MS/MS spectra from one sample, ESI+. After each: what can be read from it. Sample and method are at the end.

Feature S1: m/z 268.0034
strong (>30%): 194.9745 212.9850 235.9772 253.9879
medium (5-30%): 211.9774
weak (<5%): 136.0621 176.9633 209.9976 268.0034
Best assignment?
Reads as inorganic or metal-containing ion. Retention 1263 s.

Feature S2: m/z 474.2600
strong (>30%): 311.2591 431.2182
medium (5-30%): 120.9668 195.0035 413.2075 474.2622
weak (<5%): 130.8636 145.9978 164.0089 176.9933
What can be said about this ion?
Tentatively the lipid LPE 16:1 (C21H42NO7P, [M+Na]+). Retention 960 s.
Peak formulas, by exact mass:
m/z 474.2622 precursor
m/z 431.2182 C19H37NaO7P+
m/z 413.2075 C19H35NaO6P+
m/z 311.2591 C19H35O3+
m/z 195.0035 C3H9NaO6P+

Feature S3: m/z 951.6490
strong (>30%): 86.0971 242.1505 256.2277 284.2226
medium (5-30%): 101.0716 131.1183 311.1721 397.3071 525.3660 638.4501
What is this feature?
Fragments with one fitting formula: 131.1183 C6H15N2O+, 101.0716 C4H9N2O+, 86.0971 C5H12N+. Retention 972 s.

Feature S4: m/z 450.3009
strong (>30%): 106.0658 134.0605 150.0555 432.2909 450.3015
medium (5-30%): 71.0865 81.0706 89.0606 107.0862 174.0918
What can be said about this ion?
Ion formula probably C29H40NO3+. Retention 965 s.
Peak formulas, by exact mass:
m/z 450.3015 precursor
m/z 432.2909 C29H38NO2+
m/z 174.0918 C11H12NO+
m/z 150.0555 C8H8NO2+
m/z 134.0605 C8H8NO+
m/z 107.0862 C8H11+
m/z 106.0658 C7H8N+
m/z 81.0706 C6H9+
m/z 71.0865 C5H11+

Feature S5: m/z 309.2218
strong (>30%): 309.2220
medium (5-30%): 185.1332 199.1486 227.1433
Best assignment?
C22H29O+; most likely C22H28O as [M+H]+. No structure assigned. Retention 955 s.
Peak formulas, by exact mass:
m/z 309.2220 precursor
m/z 227.1433 C16H19O+
m/z 199.1486 C15H19+
m/z 185.1332 C14H17+

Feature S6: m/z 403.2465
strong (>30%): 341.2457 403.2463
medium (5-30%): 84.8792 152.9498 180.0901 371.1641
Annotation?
C22H36NaO5+; most likely C22H36O5 as [M+Na]+. No structure assigned. Retention 912 s.
Peak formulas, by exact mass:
m/z 403.2463 precursor
m/z 341.2457 C21H34NaO2+
Candidates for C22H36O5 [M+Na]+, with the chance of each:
0.11 Limaprost, CCCCC(C)CC(O)C=CC1C(O)CC(=O)C1CCCCC=CC(=O)O
0.89 not listed

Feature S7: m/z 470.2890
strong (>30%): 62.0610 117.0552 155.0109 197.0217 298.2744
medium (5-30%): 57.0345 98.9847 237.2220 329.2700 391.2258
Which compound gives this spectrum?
Tentatively the lipid LPE 16:0;O (C21H44NO8P, [M+H]+). Retention 944 s.
Peak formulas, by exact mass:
m/z 391.2258 C19H36O6P+
m/z 329.2700 C19H37O4+
m/z 298.2744 C18H36NO2+
m/z 237.2220 C16H29O+
m/z 197.0217 C5H10O6P+
m/z 155.0109 C3H8O5P+
m/z 117.0552 C5H9O3+
m/z 98.9847 H4O4P+
m/z 62.0610 C2H8NO+
m/z 57.0345 C3H5O+

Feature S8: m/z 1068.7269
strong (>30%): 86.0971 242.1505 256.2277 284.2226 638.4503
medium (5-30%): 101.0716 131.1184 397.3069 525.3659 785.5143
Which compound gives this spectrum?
Fragments with one fitting formula: 131.1184 C6H15N2O+, 101.0716 C4H9N2O+, 86.0971 C5H12N+. Retention 963 s.

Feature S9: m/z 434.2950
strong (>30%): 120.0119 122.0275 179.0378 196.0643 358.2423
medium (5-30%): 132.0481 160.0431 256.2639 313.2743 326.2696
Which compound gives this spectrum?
Tentatively CCCCCCCCCCCCCCCC(=O)NC(CSCC(O)CO)C(=O)O or a related isomer (C22H43NO5S, [M+H]+). Likely class: Carboxylic acids and derivatives. Retention 1009 s.
Peak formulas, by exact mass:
m/z 358.2423 C19H36NO3S+
m/z 326.2696 C19H36NO3+
m/z 313.2743 C19H37O3+
m/z 256.2639 C16H34NO+
m/z 196.0643 C6H14NO4S+
m/z 179.0378 C6H11O4S+
m/z 160.0431 C6H10NO2S+
m/z 132.0481 C5H10NOS+
m/z 122.0275 C3H8NO2S+
m/z 120.0119 C3H6NO2S+
Candidates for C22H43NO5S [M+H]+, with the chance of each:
0.51 CCCCCCCCCCCCCCCC(=O)NC(CSCC(O)CO)C(=O)O
0.09 CCCCCCCCCCCCCCCC(=O)NC(CSC(CO)CO)C(=O)O
0.40 not listed

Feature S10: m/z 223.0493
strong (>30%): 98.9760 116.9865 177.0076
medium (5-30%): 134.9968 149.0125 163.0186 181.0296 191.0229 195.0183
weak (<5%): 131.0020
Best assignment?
Probably not a sample metabolite as such: calcium adduct ion, CaC6H15O6+. Retention 1341 s.

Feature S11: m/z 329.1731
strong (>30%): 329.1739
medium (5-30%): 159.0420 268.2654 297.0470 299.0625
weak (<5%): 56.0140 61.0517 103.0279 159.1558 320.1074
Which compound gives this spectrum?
Composition C18H26NaO4+; not identified further. This ion alone may not settle the call. Retention 918 s.

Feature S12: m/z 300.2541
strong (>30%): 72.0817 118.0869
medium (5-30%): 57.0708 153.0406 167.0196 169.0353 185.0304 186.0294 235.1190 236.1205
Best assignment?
Fragments with one fitting formula: 118.0869 C5H12NO2+. Retention 945 s.

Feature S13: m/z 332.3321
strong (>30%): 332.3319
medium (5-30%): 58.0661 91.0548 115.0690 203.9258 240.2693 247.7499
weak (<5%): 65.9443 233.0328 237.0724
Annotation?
Fragments with one fitting formula: 91.0548 C7H7+. Formula candidates: C23H42N+ (32% of fragment height). Retention 1353 s.

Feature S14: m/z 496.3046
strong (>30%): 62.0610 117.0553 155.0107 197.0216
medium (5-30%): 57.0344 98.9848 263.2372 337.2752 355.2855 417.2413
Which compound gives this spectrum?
Tentatively the lipid LPE 18:1;O (C23H46NO8P, [M+H]+). Retention 956 s.
Peak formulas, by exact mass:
m/z 417.2413 C21H38O6P+
m/z 355.2855 C21H39O4+
m/z 337.2752 C21H37O3+
m/z 263.2372 C18H31O+
m/z 197.0216 C5H10O6P+
m/z 155.0107 C3H8O5P+
m/z 117.0553 C5H9O3+
m/z 98.9848 H4O4P+
m/z 62.0610 C2H8NO+
m/z 57.0344 C3H5O+

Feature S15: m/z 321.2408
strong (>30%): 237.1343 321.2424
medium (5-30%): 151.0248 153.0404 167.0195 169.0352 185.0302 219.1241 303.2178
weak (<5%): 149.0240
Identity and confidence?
Composition C18H34NaO3+; not identified further. This ion alone may not settle the call. Retention 967 s.

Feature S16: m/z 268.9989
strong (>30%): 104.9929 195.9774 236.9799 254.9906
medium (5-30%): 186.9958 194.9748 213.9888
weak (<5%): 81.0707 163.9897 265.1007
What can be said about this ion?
Probably not a sample metabolite as such: salt cluster ion, C6H9O6Na4+. Retention 1273 s.

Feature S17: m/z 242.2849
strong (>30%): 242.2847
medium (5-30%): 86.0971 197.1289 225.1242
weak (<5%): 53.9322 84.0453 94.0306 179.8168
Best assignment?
Ion formula probably C16H36N+. Retention 1353 s.

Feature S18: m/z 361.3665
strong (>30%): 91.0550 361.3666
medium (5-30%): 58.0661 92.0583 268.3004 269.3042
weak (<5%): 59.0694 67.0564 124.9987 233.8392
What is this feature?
[M]+ of C25H46N: Cetalkonium, CCCCCCCCCCCCCCCC[N+](C)(C)Cc1ccccc1, or an isomer much like it. The selected precursor is its M+1 isotope peak. Retention 1032 s.

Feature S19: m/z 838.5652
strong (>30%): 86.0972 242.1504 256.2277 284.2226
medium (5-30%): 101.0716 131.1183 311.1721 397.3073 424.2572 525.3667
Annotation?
Fragments with one fitting formula: 131.1183 C6H15N2O+, 101.0716 C4H9N2O+, 86.0972 C5H12N+. Retention 972 s.

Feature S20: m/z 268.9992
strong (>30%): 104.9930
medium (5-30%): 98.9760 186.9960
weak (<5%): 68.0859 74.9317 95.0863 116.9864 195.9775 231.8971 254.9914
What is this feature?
Probably not a sample metabolite as such: salt cluster ion, C6H9O6Na4+. Retention 1239 s.

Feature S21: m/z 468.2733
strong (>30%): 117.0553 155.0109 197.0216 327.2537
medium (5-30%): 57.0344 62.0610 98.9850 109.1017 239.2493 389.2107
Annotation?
Tentatively the lipid PE 16:0 (C21H42NO8P, [M+H]+). Retention 907 s.
Peak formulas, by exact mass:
m/z 389.2107 C19H34O6P+
m/z 327.2537 C19H35O4+
m/z 197.0216 C5H10O6P+
m/z 155.0109 C3H8O5P+
m/z 117.0553 C5H9O3+
m/z 109.1017 C8H13+
m/z 98.9850 H4O4P+
m/z 62.0610 C2H8NO+
m/z 57.0344 C3H5O+

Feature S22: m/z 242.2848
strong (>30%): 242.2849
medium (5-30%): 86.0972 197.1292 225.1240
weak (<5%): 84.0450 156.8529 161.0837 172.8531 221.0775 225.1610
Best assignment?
Ion formula probably C16H36N+. Retention 1304 s.

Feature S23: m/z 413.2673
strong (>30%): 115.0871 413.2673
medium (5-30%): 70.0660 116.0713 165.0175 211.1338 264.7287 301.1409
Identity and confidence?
Fragments with one fitting formula: 116.0713 C5H10NO2+, 115.0871 C5H11N2O+. Retention 947 s.

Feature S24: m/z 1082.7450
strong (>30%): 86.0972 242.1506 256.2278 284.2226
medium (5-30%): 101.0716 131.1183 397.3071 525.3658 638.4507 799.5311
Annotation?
Ion formula probably C54H100N9O13+. Retention 970 s.
Peak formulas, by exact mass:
m/z 799.5311 C38H71N8O10+
m/z 397.3071 C22H41N2O4+
m/z 284.2226 C16H30NO3+
m/z 256.2278 C15H30NO2+
m/z 242.1506 C11H20N3O3+
m/z 131.1183 C6H15N2O+
m/z 101.0716 C4H9N2O+
m/z 86.0972 C5H12N+
Candidates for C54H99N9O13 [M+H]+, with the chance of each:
0.19 Syringafactin A, CCCCCCCC(O)CC(=O)NC(CC(C)C)C(=O)NC(CC(C)C)C(=O)NC(CCC(N)=O)C(=O)NC(CC(C)C)C(=O)NC(C(=O)NC(C(=O)NC(CC(C)C)C(=O)NC(CC(C)C)C(=O)O)C(C)C)C(C)O
0.16 Virginiafactin B, CCCCCCCC(O)CC(=O)NC(CC(C)C)C(=O)NC(CC(C)C)C(=O)NC(CCC(N)=O)C(=O)NC(CC(C)C)C(=O)NC(CO)C(=O)NC(C(=O)NC(CC(C)C)C(=O)NC(CC(C)C)C(=O)O)C(C)CC
0.65 not listed

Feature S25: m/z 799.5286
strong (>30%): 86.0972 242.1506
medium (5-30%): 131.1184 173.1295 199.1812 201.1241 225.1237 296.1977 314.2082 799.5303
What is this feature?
Fragments with one fitting formula: 173.1295 C8H17N2O2+, 131.1184 C6H15N2O+, 86.0972 C5H12N+. Retention 971 s.

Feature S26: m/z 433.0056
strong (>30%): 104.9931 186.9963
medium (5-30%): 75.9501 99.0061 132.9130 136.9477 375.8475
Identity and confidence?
Formula candidates: C10H15N2O13P2+ (65% of fragment height). Retention 1121 s.

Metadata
Sample origin: Pseudomonas fluorescens
Acquired on: Q Exactive
Preparation in this study: Strains cultured, extracted and analyzed by LC-MS/MS on a Q Exactive.
This injection: strain: Pf3
Dataset: Tiny Earth JGI strains Batch 1
